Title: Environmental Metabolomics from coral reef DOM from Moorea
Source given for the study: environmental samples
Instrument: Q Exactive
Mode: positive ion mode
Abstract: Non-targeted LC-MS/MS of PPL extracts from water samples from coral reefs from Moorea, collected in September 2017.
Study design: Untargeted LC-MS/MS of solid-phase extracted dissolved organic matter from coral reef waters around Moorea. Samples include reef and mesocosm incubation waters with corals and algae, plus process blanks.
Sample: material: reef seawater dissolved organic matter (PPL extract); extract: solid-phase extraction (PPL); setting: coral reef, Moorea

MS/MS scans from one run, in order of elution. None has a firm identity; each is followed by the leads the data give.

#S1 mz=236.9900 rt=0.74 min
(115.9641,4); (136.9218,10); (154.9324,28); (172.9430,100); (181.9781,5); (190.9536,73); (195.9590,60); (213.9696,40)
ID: Reads as inorganic or metal-containing ion. Confidence 0.80.

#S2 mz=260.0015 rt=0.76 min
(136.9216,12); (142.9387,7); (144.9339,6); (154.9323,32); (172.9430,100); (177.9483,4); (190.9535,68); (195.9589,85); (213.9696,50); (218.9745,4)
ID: Reads as inorganic or metal-containing ion. Confidence 0.80.

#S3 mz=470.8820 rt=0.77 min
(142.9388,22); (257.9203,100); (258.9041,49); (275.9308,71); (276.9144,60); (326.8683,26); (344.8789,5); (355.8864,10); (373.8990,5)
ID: Reads as inorganic or metal-containing ion. Confidence 0.80.

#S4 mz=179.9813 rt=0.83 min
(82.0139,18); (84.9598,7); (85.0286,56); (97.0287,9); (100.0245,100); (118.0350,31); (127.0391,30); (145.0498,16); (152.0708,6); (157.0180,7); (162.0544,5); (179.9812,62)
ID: Losses from the precursor: SO3 to 100.0245.

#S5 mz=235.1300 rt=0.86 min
(102.0552,4) C4H8NO2+; (110.0716,5); (113.9639,24); (116.0710,11) C5H10NO2+; (118.0865,10) C5H12NO2+; (118.1228,22) C6H16NO+; (131.9745,11); (134.0813,100) C5H12NO3+; (185.0922,13) C8H13N2O3+ loss of CH6O2; (203.1027,4) C8H15N2O4+ loss of CH4O; (217.1191,14) C9H17N2O4+ loss of H2O
ID: Ion C9H19N2O5+, likely [M+H]+ of C9H18N2O5; structure open. Confidence 0.78.

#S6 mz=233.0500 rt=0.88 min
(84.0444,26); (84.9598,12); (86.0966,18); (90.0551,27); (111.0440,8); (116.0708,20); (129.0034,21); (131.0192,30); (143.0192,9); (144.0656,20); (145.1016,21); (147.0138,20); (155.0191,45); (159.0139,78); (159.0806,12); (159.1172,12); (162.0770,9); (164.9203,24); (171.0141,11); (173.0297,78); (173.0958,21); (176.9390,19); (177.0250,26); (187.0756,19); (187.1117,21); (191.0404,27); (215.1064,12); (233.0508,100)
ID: Losses from the precursor: C2H2O to 191.0404, C2H4O2 to 173.0297.

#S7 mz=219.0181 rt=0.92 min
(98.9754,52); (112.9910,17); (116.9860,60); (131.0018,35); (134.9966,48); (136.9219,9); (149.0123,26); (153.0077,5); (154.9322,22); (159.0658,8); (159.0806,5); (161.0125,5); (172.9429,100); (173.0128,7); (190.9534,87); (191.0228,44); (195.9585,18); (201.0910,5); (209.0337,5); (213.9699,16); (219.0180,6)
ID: Losses from the precursor: CO to 191.0228.

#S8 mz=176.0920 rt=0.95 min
(84.0446,100) C4H6NO+ loss of C3H8O3; (97.0078,6); (98.0601,4) C5H8NO+ loss of C2H6O3; (106.9921,14); (116.0708,69) C5H10NO2+ loss of C2H4O2; (125.0027,28); (144.0657,46) C6H10NO3+ loss of CH4O; (158.0032,6); (158.0815,9) C7H12NO3+ loss of H2O; (159.0654,10) C7H11O4+ loss of NH3; (176.0923,10) precursor
ID: Tentatively dimethyl 2-aminopentanedioate, COC(=O)CCC(N)C(=O)OC (C7H13NO4, [M+H]+). Likely class: Carboxylic acids and derivatives. Confidence 0.69.
Possible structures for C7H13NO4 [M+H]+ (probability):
- dimethyl 2-aminopentanedioate, COC(=O)CCC(N)C(=O)OC (0.69)
- something else (0.31)
